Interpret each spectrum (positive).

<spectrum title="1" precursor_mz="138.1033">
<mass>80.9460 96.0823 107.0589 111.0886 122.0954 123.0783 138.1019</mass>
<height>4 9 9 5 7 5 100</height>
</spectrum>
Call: Best ion formula, uncertain: C7H12N3+. RT = 13.3 min

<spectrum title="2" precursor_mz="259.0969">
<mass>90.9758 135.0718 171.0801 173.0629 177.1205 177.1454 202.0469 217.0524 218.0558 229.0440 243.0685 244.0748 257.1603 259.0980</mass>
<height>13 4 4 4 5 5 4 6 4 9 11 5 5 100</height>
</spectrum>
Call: Composition C15H15O4+; not identified further. RT = 13.3 min

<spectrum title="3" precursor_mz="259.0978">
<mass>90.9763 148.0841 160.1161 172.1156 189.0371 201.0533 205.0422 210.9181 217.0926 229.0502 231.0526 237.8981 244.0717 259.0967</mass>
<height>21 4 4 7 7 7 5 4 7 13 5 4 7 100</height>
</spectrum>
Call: Best ion formula, uncertain: C15H15O4+. A better scan would help confirm this. RT = 13.3 min

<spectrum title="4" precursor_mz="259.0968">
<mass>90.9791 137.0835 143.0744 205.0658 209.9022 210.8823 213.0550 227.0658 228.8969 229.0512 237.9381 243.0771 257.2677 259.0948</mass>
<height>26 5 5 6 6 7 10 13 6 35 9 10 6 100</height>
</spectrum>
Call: Losses from the precursor: C2H6O to 213.0550, 3 H2O to 205.0658. C15H15O4+; most likely C15H14O4 as [M+H]+. No structure assigned. RT = 13.4 min

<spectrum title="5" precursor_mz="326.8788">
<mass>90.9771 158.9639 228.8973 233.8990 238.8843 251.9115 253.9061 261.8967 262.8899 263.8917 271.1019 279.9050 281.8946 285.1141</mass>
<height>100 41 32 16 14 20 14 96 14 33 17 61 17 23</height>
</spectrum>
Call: Reads as inorganic or metal-containing ion. A better scan would help confirm this. RT = 13.4 min

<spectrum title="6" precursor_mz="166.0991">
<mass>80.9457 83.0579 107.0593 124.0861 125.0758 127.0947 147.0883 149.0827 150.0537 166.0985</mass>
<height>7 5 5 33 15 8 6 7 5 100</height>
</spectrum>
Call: Best ion formula, uncertain: C8H12N3O+. A better scan would help confirm this. RT = 13.5 min

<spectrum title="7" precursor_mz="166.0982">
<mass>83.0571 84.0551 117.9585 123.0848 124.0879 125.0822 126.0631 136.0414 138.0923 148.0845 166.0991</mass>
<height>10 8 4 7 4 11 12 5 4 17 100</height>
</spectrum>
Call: Losses from the precursor: C2H2O to 124.0879. RT = 13.5 min

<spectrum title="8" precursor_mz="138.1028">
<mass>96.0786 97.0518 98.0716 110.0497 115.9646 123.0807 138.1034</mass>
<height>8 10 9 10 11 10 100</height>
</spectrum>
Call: Composition C7H12N3+; not identified further. A better scan would help confirm this. RT = 13.6 min

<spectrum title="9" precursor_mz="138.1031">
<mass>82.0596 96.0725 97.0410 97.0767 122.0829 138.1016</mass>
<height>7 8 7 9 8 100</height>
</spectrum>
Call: Best ion formula, uncertain: C7H12N3+. RT = 13.6 min

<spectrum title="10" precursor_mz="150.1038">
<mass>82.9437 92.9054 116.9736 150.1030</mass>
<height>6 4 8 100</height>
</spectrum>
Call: Best ion formula, uncertain: C8H12N3+. A better scan would help confirm this. RT = 13.6 min

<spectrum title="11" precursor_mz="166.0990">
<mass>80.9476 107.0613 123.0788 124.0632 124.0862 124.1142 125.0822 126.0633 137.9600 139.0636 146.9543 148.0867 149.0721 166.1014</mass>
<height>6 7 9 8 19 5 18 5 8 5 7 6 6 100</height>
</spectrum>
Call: Losses from the precursor: NH3 to 149.0721. Ranked ion formulas (unconfirmed): C8H12N3O+ (60% of fragment height). If right, neutral C8H11N3O, [M+H]+. RT = 13.7 min

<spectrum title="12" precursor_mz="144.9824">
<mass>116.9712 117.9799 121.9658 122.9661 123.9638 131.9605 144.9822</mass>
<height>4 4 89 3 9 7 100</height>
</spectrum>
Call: Reads as inorganic or metal-containing ion. RT = 13.7 min

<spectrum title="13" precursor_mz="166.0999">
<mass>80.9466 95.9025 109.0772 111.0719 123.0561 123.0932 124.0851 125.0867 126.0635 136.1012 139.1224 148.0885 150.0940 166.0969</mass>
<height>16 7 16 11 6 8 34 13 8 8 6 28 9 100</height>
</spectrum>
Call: Losses from the precursor: H2O to 148.0885, HNCO to 123.0932. RT = 13.7 min

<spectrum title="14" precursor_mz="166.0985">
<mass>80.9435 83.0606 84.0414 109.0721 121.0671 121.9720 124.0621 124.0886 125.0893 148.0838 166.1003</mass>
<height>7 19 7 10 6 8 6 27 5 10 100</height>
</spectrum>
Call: Losses from the precursor: C2H2O to 124.0886. RT = 13.7 min

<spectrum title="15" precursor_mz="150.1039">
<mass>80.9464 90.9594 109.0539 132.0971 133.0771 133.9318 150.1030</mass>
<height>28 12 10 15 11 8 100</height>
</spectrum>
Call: Losses from the precursor: NH3 to 133.0771. Composition C8H12N3+; not identified further. A better scan would help confirm this. RT = 13.7 min

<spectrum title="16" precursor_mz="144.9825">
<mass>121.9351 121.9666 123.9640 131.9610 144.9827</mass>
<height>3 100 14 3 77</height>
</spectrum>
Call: Reads as inorganic or metal-containing ion. RT = 13.7 min

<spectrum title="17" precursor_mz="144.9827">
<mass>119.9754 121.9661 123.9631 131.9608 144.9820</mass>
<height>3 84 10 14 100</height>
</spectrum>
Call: Reads as inorganic or metal-containing ion. RT = 13.8 min

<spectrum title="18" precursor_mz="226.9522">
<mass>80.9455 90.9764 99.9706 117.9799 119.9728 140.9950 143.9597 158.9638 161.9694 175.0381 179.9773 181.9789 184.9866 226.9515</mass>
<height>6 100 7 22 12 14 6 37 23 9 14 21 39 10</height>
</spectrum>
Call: Reads as inorganic or metal-containing ion. RT = 13.9 min

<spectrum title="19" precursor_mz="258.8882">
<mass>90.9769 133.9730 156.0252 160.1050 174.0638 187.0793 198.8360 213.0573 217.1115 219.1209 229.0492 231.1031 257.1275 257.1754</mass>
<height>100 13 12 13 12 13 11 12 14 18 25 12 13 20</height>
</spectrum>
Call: Reads as inorganic or metal-containing ion. A better scan would help confirm this. RT = 13.9 min

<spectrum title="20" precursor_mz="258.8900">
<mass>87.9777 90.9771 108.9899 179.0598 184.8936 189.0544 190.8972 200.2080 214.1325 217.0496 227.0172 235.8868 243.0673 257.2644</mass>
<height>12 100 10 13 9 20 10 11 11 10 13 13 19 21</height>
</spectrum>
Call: Reads as inorganic or metal-containing ion. A better scan would help confirm this. RT = 13.9 min

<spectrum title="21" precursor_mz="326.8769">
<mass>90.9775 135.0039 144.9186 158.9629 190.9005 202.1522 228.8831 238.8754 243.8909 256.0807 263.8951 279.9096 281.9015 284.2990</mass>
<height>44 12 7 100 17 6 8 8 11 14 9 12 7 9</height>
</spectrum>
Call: Probably not a sample metabolite as such: salt cluster ion, C2H4O4Cl2F3Na3K+. A better scan would help confirm this. RT = 13.9 min

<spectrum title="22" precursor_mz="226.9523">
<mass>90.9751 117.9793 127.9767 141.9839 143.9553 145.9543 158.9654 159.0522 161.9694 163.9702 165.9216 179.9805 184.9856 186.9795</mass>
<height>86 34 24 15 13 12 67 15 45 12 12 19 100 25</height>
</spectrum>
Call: Reads as inorganic or metal-containing ion. RT = 14.0 min

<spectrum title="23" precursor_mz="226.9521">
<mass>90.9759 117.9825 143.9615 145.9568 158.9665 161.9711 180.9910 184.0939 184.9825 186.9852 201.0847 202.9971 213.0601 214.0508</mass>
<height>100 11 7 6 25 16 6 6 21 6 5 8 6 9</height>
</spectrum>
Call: Reads as inorganic or metal-containing ion. RT = 14.0 min

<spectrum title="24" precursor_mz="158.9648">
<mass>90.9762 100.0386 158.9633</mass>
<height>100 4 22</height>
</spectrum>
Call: Probably not a sample metabolite as such: salt cluster ion, C2H2O4Na3+. A better scan would help confirm this. RT = 14.0 min

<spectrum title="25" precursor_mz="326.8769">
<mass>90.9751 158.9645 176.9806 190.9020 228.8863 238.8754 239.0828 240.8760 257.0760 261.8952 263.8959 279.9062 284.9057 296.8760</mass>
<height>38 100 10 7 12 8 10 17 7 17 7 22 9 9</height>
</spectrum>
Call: Probably not a sample metabolite as such: salt cluster ion, C2H6O6Cl2Na4K+. A better scan would help confirm this. RT = 14.0 min

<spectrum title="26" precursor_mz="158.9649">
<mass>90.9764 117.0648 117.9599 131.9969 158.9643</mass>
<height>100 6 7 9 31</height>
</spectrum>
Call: Probably not a sample metabolite as such: salt cluster ion, C2H2O4Na3+. A better scan would help confirm this. RT = 14.0 min

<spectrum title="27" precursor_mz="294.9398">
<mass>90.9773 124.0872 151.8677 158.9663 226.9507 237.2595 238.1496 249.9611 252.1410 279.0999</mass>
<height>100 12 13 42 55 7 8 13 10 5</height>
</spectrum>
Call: Probably not a sample metabolite as such: salt cluster ion, C4O4F6Na3+. RT = 14.0 min

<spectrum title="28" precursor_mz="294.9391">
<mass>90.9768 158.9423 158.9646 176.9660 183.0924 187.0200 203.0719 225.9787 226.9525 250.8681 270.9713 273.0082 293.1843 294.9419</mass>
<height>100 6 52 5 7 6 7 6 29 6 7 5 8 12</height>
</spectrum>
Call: Probably not a sample metabolite as such: salt cluster ion, C4O4F6Na3+. RT = 14.0 min

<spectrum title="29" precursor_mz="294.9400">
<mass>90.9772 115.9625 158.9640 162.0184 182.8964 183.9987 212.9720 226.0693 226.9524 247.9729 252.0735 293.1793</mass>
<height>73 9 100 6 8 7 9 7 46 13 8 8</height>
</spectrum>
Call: Probably not a sample metabolite as such: salt cluster ion, C4O4F6Na3+. RT = 14.1 min

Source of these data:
Organism: Citrus sinensis
Acquired on: maXis 4G
Preparation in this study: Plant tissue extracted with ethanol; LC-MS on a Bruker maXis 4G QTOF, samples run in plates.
Sample: strain: Hamlin; material: Roots; hlb disease rating: 1.5; health: Survivor; genotype: rootstock: Swingle
Dataset: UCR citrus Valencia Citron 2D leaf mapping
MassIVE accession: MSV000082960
